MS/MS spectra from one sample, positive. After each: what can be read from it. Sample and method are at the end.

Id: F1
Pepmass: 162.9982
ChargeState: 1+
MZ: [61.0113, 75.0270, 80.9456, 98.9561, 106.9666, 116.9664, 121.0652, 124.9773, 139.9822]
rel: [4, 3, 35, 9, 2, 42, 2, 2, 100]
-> Likely inorganic or metal-containing ion. RT 3.3 min.

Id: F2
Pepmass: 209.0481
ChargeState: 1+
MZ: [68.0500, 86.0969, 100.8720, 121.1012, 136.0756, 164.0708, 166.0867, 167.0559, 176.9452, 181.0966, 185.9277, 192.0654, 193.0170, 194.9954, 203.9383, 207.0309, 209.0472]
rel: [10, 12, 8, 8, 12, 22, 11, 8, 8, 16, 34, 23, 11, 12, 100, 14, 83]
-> Likely inorganic or metal-containing ion. A better scan would help confirm this. RT 3.3 min.

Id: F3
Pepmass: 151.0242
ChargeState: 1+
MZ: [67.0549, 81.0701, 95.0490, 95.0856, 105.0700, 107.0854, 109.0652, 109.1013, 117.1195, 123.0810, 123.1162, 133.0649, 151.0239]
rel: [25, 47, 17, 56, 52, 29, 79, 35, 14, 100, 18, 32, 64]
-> Unassigned. RT 3.3 min.

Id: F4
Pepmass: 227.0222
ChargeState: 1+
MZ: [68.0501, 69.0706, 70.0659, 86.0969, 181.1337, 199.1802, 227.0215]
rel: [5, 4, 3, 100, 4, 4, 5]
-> Likely inorganic or metal-containing ion. A better scan would help confirm this. RT 3.3 min.

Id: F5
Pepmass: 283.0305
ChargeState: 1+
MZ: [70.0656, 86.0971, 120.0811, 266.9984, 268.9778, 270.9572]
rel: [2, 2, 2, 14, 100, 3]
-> Likely inorganic or metal-containing ion. RT 3.4 min.

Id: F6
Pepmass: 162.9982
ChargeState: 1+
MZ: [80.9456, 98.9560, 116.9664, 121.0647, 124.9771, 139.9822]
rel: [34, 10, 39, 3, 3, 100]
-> Likely inorganic or metal-containing ion. RT 3.4 min.

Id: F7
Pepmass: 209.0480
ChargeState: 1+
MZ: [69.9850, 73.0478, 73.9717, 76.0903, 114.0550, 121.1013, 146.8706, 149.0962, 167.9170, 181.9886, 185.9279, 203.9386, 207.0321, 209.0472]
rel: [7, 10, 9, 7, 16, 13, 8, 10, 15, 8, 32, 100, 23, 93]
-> Likely inorganic or metal-containing ion. RT 3.4 min.

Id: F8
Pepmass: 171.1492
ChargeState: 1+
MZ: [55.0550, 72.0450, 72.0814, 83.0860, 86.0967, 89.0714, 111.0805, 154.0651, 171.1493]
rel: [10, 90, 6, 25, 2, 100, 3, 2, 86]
ann: ["C4H7+", "C3H6NO+ loss of C6H13N", "C4H10N+ loss of C5H9NO", "C6H11+ loss of C3H8N2O", null, "C3H9N2O+ loss of C6H10", null, null, "precursor"]
-> C9H19N2O+; most likely C9H18N2O as [M+H]+. No structure assigned. RT 3.4 min.
Candidates for C9H18N2O [M+H]+, with the chance of each: 3-Cyclohexyl-1,1-dimethylurea, CN(C)C(=O)NC1CCCCC1 0.28; other 0.72

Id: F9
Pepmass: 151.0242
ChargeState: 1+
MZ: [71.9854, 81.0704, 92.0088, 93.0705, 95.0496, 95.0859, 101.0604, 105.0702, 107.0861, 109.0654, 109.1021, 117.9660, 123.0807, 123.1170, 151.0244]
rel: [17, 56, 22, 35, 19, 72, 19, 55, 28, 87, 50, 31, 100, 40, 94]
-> No annotation. RT 3.4 min.

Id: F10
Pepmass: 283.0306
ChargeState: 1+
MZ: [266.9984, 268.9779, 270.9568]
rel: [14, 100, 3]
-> Likely inorganic or metal-containing ion. RT 3.5 min.

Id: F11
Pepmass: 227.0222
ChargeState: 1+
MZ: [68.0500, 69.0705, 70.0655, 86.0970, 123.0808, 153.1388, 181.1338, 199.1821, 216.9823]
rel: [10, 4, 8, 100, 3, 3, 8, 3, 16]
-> Likely inorganic or metal-containing ion. A better scan would help confirm this. RT 3.5 min.

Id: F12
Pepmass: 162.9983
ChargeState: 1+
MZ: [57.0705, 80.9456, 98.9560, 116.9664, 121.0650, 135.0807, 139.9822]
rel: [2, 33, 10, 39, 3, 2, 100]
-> Likely inorganic or metal-containing ion. RT 3.5 min.

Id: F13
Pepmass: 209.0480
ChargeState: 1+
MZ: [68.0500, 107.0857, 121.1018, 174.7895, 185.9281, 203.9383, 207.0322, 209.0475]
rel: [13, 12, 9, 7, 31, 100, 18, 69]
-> Likely inorganic or metal-containing ion. RT 3.5 min.

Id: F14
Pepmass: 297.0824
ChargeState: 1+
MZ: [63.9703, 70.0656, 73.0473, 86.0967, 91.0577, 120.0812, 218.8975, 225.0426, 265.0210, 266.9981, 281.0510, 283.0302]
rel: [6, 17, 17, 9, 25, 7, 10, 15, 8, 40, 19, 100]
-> Likely iron adduct ion: FeC10H25O4S+. RT 3.5 min.

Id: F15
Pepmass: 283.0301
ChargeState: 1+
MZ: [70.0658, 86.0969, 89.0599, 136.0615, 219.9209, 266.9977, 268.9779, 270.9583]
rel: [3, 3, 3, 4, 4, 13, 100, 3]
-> Likely inorganic or metal-containing ion. RT 3.6 min.

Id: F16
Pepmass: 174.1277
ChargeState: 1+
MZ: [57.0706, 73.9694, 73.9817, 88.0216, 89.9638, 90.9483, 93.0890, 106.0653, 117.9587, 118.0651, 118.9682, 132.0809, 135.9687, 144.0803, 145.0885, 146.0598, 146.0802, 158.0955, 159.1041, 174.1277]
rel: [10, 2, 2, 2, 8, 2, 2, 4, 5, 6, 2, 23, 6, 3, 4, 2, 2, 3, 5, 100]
ann: ["C4H9+", null, null, null, null, null, null, "C7H8N+ loss of C5H8", null, "C8H8N+ loss of C4H8", null, "C9H10N+ loss of C3H6", null, "C10H10N+ loss of C2H6", "C10H11N+•", null, null, null, "C11H13N+•", "precursor"]
-> Tentatively 2,2,4-Trimethyl-1,2-dihydroquinoline, CC1=CC(C)(C)Nc2ccccc21 (C12H15N, [M+H]+). RT 3.7 min.
Candidates for C12H15N [M+H]+, with the chance of each: 2,2,4-Trimethyl-1,2-dihydroquinoline, CC1=CC(C)(C)Nc2ccccc21 0.60; 3-tert-butyl-1H-indole, CC(C)(C)c1c[nH]c2ccccc12 0.06; 2-tert-butyl-3H-indole, CC(C)(C)C1=Nc2ccccc2C1 0.04; other 0.30

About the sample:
Organism or sample type: Tolypothrix tenuis SAG 94.79
Instrument: Q Exactive HF
Sample metadata: setting: shaking flask culture; material: culture supernatant; extract: solid phase extraction
Dataset: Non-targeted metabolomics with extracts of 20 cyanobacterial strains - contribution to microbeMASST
